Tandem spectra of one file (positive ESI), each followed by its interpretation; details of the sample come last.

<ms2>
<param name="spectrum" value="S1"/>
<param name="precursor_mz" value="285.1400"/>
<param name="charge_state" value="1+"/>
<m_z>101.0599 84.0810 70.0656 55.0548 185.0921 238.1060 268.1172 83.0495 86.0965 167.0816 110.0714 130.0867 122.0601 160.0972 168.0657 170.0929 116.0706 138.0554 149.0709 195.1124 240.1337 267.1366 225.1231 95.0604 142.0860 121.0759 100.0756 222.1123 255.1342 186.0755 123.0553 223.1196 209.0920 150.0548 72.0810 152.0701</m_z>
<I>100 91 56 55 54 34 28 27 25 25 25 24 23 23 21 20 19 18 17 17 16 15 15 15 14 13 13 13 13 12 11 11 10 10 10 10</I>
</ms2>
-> Low-mass fragments fit 138.0554 C7H8NO2+, 130.0867 C6H12NO2+, 121.0759 C7H9N2+, 110.0714 C5H8N3+, 95.0604 C5H7N2+, 86.0965 C5H12N+, 84.0810 C5H10N+, 83.0495 C5H7O+, 72.0810 C4H10N+, 70.0656 C4H8N+, 55.0548 C4H7+. Often a marker: 110.0714 (histidine immonium), 86.0965 (leucine or isoleucine immonium), 84.0810 (lysine or pipecolate immonium); isomers are possible. It comes off at 0.3 min.

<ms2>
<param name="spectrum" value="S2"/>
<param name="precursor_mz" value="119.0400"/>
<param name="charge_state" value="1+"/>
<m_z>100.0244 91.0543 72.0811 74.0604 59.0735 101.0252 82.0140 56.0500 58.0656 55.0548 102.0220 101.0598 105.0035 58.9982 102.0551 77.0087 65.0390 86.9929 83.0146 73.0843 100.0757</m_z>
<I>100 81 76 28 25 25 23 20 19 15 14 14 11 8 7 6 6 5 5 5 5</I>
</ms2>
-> Low-mass fragments fit 74.0604 C3H8NO+, 58.0656 C3H8N+, 56.0500 C3H6N+, 55.0548 C4H7+. It comes off at 0.3 min.

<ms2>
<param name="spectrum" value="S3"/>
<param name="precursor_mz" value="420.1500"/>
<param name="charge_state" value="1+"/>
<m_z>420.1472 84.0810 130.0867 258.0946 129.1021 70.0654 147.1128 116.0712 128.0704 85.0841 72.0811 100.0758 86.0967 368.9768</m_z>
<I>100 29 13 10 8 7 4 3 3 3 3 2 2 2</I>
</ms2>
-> Best ion formula, uncertain: C15H27NNaO11+. This scan alone may not settle the call. Confidence 0.72. It comes off at 0.3 min.
Peaks: 420.1472 precursor | 258.0946 C9H17NNaO6+ | 130.0867 C6H12NO2+ | 128.0704 C6H10NO2+ | 116.0712 C5H10NO2+ | 100.0758 C5H10NO+ | 86.0967 C5H12N+ | 84.0810 C5H10N+ | 72.0811 C4H10N+ | 70.0654 C4H8N+

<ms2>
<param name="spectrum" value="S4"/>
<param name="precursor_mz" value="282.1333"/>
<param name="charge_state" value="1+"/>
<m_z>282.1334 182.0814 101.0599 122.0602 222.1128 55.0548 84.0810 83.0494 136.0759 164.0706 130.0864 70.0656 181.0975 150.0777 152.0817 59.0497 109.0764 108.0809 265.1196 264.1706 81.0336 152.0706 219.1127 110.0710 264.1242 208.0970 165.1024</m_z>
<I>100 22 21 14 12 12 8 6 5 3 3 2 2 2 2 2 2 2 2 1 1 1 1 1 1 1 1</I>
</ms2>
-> Best ion formula, uncertain: C14H20NO5+. This scan alone may not settle the call. Confidence 0.72. It comes off at 0.3 min.
Peaks: 282.1334 precursor | 264.1242 C14H18NO4+ (loss of H2O) | 222.1128 C12H16NO3+ (loss of C2H4O2) | 208.0970 C11H14NO3+ (loss of C3H6O2) | 182.0814 C9H12NO3+ | 164.0706 C9H10NO2+ | 152.0706 C8H10NO2+ | 136.0759 C8H10NO+ | 130.0864 C6H12NO2+ | 122.0602 C7H8NO+ | 108.0809 C7H10N+ | 101.0599 C5H9O2+ | 84.0810 C5H10N+ | 83.0494 C5H7O+ | 81.0336 C5H5O+ | 70.0656 C4H8N+ | 59.0497 C3H7O+ | 55.0548 C4H7+

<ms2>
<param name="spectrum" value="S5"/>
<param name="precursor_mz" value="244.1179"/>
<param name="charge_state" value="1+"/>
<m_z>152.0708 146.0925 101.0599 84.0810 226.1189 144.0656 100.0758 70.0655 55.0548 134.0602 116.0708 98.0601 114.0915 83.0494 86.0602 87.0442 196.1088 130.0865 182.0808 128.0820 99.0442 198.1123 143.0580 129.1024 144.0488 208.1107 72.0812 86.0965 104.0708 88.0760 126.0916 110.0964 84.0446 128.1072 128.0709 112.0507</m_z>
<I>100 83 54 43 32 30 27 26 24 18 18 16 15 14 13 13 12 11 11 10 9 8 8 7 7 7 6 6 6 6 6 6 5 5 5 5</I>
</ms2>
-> Ion C11H18NO5+, likely [M+H]+ of C11H17NO5; structure open. Class: Carboxylic acids and derivatives. Confidence 0.81. It comes off at 0.3 min.
Possible structures for C11H17NO5 [M+H]+ (probability): 2-(cyclobutanecarbonylamino)hexanedioic acid, O=C(O)CCCC(NC(=O)C1CCC1)C(=O)O 0.32 | 2-(3-methylbut-2-enoylamino)hexanedioic acid, CC(C)=CC(=O)NC(CCCC(=O)O)C(=O)O 0.06 | not listed 0.62
Peaks: 198.1123 C10H16NO3+ (loss of CH2O2) | 182.0808 C9H12NO3+ (loss of C2H6O2) | 152.0708 C8H10NO2+ (loss of C3H8O3) | 144.0656 C6H10NO3+ | 134.0602 C8H8NO+ | 130.0865 C6H12NO2+ | 128.1072 C7H14NO+ | 128.0709 C6H10NO2+ | 126.0916 C7H12NO+ | 116.0708 C5H10NO2+ | 114.0915 C6H12NO+ | 110.0964 C7H12N+ | 104.0708 C4H10NO2+ | 101.0599 C5H9O2+ | 100.0758 C5H10NO+ | 99.0442 C5H7O2+ | 98.0601 C5H8NO+ | 88.0760 C4H10NO+ | 87.0442 C4H7O2+ | 86.0965 C5H12N+ | 86.0602 C4H8NO+ | 84.0810 C5H10N+ | 84.0446 C4H6NO+ | 83.0494 C5H7O+ | 72.0812 C4H10N+ | 70.0655 C4H8N+ | 55.0548 C4H7+

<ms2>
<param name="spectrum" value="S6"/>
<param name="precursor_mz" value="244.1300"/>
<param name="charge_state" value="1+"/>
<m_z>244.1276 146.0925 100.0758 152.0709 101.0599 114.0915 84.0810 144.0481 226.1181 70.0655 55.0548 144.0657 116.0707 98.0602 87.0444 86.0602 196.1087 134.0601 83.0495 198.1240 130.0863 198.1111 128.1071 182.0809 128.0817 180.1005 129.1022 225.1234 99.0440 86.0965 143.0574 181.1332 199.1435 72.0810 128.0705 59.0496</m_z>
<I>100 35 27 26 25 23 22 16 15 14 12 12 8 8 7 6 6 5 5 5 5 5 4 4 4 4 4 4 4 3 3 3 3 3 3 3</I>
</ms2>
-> Ranked ion formulas (unconfirmed): C10H18N3O4+ (94% of fragment height). The first would be C10H17N3O4 as [M+H]+. Assuming C10H18N3O4+: peaks explained: 226.1181 C10H16N3O3+, 198.1240 C9H16N3O2+, 196.1087 C9H14N3O2+, 182.0809 C9H12NO3+, 152.0709 C8H10NO2+, 146.0925 C5H12N3O2+, 144.0657 C6H10NO3+, 134.0601 C8H8NO+, 130.0863 C6H12NO2+, 129.1022 C6H13N2O+, 128.1071 C7H14NO+, 128.0817 C5H10N3O+, 128.0705 C6H10NO2+, 116.0707 C5H10NO2+, 114.0915 C6H12NO+, 101.0599 C5H9O2+, 100.0758 C5H10NO+, 99.0440 C5H7O2+, 98.0602 C5H8NO+, 87.0444 C4H7O2+, 86.0965 C5H12N+, 86.0602 C4H8NO+, 84.0810 C5H10N+, 83.0495 C5H7O+, 72.0810 C4H10N+, 70.0655 C4H8N+, 59.0496 C3H7O+, 55.0548 C4H7+. Neutral losses: CH2O2 to 198.1240. It comes off at 0.4 min.

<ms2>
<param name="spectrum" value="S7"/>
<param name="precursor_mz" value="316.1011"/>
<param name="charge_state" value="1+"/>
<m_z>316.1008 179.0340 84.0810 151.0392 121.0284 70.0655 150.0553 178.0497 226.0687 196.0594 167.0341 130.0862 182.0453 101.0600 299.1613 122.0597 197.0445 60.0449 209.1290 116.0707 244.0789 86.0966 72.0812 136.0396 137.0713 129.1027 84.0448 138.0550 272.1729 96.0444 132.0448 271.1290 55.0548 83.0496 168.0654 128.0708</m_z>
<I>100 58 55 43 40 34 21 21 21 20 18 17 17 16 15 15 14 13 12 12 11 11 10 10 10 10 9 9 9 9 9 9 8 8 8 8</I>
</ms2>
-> Ranked ion formulas (unconfirmed): C13H18NO8+ (84% of fragment height). Low-mass fragments fit 137.0713 C7H9N2O+, 129.1027 C6H13N2O+, 128.0708 C6H10NO2+, 116.0707 C5H10NO2+, 101.0600 C5H9O2+, 86.0966 C5H12N+, 84.0810 C5H10N+, 84.0448 C4H6NO+, 83.0496 C5H7O+, 72.0812 C4H10N+, 70.0655 C4H8N+, 60.0449 C2H6NO+, 55.0548 C4H7+. Often a marker: 86.0966 (leucine or isoleucine immonium), 84.0810 (lysine or pipecolate immonium), 84.0448 (glutamate or glutamine fragment); isomers are possible. It comes off at 0.4 min.

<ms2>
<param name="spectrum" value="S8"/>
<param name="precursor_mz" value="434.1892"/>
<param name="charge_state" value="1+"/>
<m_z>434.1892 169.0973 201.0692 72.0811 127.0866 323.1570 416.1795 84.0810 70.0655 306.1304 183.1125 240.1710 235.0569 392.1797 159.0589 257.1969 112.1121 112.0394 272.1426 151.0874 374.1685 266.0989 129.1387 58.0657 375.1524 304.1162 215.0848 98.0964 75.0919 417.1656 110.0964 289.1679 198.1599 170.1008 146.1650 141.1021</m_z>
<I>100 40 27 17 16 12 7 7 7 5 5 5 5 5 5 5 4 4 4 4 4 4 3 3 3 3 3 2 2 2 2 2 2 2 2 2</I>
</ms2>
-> Ion C17H32N5O4S2+, likely [M+H]+ of C17H31N5O4S2; structure open. Class: Carboxylic acids and derivatives. Confidence 0.87. It comes off at 0.4 min.
Peaks: 434.1892 precursor | 416.1795 C17H30N5O3S2+ (loss of H2O) | 392.1797 C15H30N5O3S2+ (loss of C2H2O) | 375.1524 C15H27N4O3S2+ (loss of C2H5NO) | 374.1685 C15H28N5O2S2+ (loss of C2H4O2) | 323.1570 C12H27N4O2S2+ | 306.1304 C12H24N3O2S2+ | 304.1162 C12H22N3O2S2+ | 272.1426 C12H22N3O2S+ | 266.0989 C9H20N3O2S2+ | 257.1969 C12H25N4O2+ | 240.1710 C12H22N3O2+ | 198.1599 C10H20N3O+ | 183.1125 C9H15N2O2+ | 169.0973 C8H13N2O2+ | 159.0589 C6H11N2OS+ | 151.0874 C8H11N2O+ | 146.1650 C7H20N3+ | 141.1021 C7H13N2O+ | 129.1387 C7H17N2+ | 127.0866 C6H11N2O+ | 112.1121 C7H14N+ | 112.0394 C5H6NO2+ | 110.0964 C7H12N+ | 98.0964 C6H12N+ | 84.0810 C5H10N+ | 75.0919 C3H11N2+ | 72.0811 C4H10N+ | 70.0655 C4H8N+ | 58.0657 C3H8N+

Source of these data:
Sample origin: Rattus norvegicus
Mass spectrometer: Q Exactive
Preparation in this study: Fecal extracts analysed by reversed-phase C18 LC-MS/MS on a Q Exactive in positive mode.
Material: feces
Treatment: control diet
Title: ONR Primary - Rat - fecal
